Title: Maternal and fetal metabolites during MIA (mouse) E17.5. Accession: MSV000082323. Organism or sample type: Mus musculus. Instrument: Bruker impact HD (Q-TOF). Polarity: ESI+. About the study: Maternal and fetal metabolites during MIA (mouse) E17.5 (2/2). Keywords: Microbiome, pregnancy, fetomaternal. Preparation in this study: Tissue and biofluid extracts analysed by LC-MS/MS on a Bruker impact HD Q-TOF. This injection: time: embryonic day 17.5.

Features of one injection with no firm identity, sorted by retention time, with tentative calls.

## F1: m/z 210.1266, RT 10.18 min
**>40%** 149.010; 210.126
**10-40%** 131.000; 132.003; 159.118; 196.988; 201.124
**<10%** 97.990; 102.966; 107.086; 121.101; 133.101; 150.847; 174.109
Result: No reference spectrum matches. Formula: undetermined. Low-mass fragments fit 133.101 C10H13+, 121.101 C9H13+, 107.086 C8H11+.

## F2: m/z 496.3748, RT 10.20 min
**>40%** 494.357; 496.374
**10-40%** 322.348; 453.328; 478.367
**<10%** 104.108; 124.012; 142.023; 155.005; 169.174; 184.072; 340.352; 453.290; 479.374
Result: Best ion formula, uncertain: C25H55NO6P+. A better scan would help confirm this.

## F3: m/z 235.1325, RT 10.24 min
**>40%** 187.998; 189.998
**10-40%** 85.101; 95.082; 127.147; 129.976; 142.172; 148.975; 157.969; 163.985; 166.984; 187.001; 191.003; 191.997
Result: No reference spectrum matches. Formula: undetermined. Low-mass fragments fit 85.101 C6H13+.

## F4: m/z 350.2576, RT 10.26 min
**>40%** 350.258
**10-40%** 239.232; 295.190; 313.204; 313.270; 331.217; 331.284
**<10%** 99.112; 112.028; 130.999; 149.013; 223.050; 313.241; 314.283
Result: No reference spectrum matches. Formula: undetermined.

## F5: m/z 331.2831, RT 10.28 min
**>40%** 239.236 [C16H31O+ loss of C3H8O3]; 313.274; 329.244
**10-40%** 83.086 [C6H11+]; 85.100 [C6H13+]; 95.084 [C7H11+]; 109.100 [C8H13+]; 131.084 [C10H11+]; 221.224 [C16H29+ loss of C3H10O4]; 240.239; 314.276
**<10%** 133.100 [C10H13+ loss of C9H26O4]; 189.162; 257.248
Result: A weak lead: MG 16:0, C19H38O4, [M+H]+. Estimated probability 0.64.

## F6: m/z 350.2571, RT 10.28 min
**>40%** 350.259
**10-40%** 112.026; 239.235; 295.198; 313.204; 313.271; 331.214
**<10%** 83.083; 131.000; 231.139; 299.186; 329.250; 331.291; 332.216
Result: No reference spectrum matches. Formula: undetermined.

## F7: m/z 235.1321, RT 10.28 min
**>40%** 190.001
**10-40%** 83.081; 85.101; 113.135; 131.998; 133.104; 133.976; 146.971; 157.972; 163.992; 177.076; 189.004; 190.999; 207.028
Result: Best ion formula, uncertain: C14H19O3+. Much of the strong signal is not assigned to this ion.

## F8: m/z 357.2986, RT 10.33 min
**>40%** 265.251 [C18H33O+ loss of C3H8O3]; 339.286 [C21H39O3+ loss of H2O]
**10-40%** 83.084 [C6H11+]; 97.100 [C7H13+]; 121.098; 123.114; 247.240 [C18H31+ loss of C3H10O4]; 266.253; 283.260 [C18H35O2+ loss of C3H6O2]; 340.287; 355.237; 357.296 [precursor]
**<10%** 81.070 [C6H9+]; 342.257
Result: A weak lead: MG 18:1, C21H40O4, [M+H]+. Estimated probability 0.51.

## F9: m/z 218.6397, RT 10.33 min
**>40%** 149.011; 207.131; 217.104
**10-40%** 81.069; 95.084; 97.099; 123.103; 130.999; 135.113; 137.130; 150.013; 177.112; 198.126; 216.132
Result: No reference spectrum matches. Formula: undetermined.

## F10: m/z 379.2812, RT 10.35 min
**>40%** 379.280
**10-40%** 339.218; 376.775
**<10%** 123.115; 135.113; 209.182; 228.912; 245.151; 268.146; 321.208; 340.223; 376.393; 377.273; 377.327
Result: Ion formula C21H40NaO4+; adduct and structure open. Another ion of the same compound would help confirm this.

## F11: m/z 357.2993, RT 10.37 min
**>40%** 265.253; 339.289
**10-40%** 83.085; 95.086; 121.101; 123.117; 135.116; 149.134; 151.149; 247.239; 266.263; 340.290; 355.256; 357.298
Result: Ion formula C21H41O4+; adduct and structure open. A better scan would help confirm this.

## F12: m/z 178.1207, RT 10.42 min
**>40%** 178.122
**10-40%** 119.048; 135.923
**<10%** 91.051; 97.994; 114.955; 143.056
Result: Best ion formula, uncertain: C11H16NO+. A better scan would help confirm this.

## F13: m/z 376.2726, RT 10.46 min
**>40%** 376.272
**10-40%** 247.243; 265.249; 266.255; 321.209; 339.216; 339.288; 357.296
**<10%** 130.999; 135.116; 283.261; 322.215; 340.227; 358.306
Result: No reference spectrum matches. Formula: undetermined. Low-mass fragments fit 135.116 C10H15+.

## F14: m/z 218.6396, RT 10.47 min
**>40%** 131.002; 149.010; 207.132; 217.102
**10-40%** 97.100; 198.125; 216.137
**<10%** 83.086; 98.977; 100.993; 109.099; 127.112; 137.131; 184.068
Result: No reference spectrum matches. Formula: undetermined.

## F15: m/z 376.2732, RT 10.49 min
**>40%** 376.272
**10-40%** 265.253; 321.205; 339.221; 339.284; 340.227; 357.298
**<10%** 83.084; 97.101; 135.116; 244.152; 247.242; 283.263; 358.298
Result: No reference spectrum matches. Formula: undetermined. Low-mass fragments fit 135.116 C10H15+, 97.101 C7H13+, 83.084 C6H11+.

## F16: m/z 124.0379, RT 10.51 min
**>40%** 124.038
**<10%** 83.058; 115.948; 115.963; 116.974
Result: Best ion formula, uncertain: C6H6NO2+. A better scan would help confirm this.

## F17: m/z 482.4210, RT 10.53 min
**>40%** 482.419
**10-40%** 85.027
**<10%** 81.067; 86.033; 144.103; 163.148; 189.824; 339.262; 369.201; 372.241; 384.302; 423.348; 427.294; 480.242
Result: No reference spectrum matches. Formula candidates: C29H56NO4+ (score 0.14, explains 30%). Losses from the precursor: C3H9N to 423.348. Low-mass fragments fit 163.148 C12H19+.

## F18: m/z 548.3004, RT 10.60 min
**>40%** 119.084 [C9H11+]; 531.274
**10-40%** 120.085; 133.063 [C9H9O+]; 263.124 [C15H19O4+]; 532.274 [C33H40O6+•]
**<10%** 135.077; 235.146 [C18H19+]; 279.122 [C15H19O5+]; 307.114; 397.194; 411.187; 411.762; 533.287
Result: Ion C33H42NO6+, likely [M+NH4]+ of C33H38O6; structure open. Estimated probability 0.85.

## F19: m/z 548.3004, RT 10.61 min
**>40%** 119.084 [C9H11+]; 531.273 [C33H39O6+ loss of NH3]
**10-40%** 133.065 [C9H9O+]; 263.124 [C15H19O4+]; 397.199 [C24H29O5+ loss of C9H13NO]; 532.278
**<10%** 111.042; 117.068; 120.088; 135.078; 235.145; 264.129; 411.178 [C24H27O6+ loss of C9H15N]; 533.279
Result: Best ion formula, uncertain: C33H42NO6+. Estimated probability 0.90.

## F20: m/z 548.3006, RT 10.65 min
**>40%** 119.084 [C9H11+]; 531.271 [C34H35N4O2+ loss of NH3]
**10-40%** 117.069 [C9H9+]; 136.057; 159.074; 176.973; 207.094; 263.142 [C19H19O+]; 307.121 [C22H15N2+]; 336.289; 397.201 [C25H25N4O+ loss of C9H13NO]; 527.368
**<10%** 113.060 [C6H9O2+]; 511.201
Result: Best ion formula, uncertain: C34H38N5O2+. Estimated probability 0.57.

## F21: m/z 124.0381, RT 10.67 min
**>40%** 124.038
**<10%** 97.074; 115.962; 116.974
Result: Best ion formula, uncertain: C6H6NO2+. A better scan would help confirm this.

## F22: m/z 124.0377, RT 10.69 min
**>40%** 124.038 [precursor]
**<10%** 80.048 [C5H6N+ loss of CO2]; 83.058; 96.044 [C5H6NO+ loss of CO]; 106.028 [C6H4NO+ loss of H2O]; 115.951
Result: Ion C6H6NO2+, likely [M+H]+ of C6H5NO2; structure open. Estimated probability 0.85.
Possible structures for C6H5NO2 [M+H]+ (probability): nicotinic acid, O=C(O)c1cccnc1 28% | Isonicotinic acid, O=C(O)c1ccncc1 4% | something else 68%

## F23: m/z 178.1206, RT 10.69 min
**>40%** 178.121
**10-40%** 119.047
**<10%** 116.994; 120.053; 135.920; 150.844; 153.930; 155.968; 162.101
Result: Ion formula C11H16NO+; adduct and structure open. A better scan would help confirm this.

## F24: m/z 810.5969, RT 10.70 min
**>40%** 184.072
**10-40%** 627.537 [C36H77NaO4P+ loss of C8H9NO4]; 810.604
**<10%** 124.997; 146.979; 185.074; 207.995; 264.268; 341.306; 550.485; 628.539; 629.542; 807.503; 808.579
Result: Best ion formula, uncertain: C44H86NNaO8P+. Class: Glycerophospholipids. Another ion of the same compound would help confirm this. Estimated probability 0.86.

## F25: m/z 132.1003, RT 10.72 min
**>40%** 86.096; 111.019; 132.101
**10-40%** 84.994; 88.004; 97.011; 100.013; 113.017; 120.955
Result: Ion C6H14NO2+, likely [M+H]+ of C6H13NO2; structure open. Much of the strong signal is not assigned to this ion.

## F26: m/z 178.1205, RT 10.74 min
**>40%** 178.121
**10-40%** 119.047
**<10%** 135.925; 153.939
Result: Best ion formula, uncertain: C11H16NO+. A better scan would help confirm this.

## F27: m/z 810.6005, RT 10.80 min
**>40%** 184.072 [C5H15NO4P+]
**10-40%** 627.534; 810.599 [precursor]
**<10%** 86.096; 124.998 [C2H6O4P+]; 146.982; 185.076; 341.304; 549.490; 625.516; 628.533 [C37H75NO4P+ loss of C9H10O4]; 629.554; 808.591
Result: Ion C46H85NO8P+, likely [M+H]+ of C46H84NO8P; structure open. Estimated probability 0.89.

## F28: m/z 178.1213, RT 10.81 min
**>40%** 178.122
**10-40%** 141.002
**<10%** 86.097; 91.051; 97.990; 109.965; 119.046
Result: Ion formula C11H16NO+; adduct and structure open. A better scan would help confirm this.

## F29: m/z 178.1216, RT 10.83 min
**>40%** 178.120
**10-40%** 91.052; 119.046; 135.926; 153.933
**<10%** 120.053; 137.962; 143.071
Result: Best ion formula, uncertain: C11H16NO+. A better scan would help confirm this.
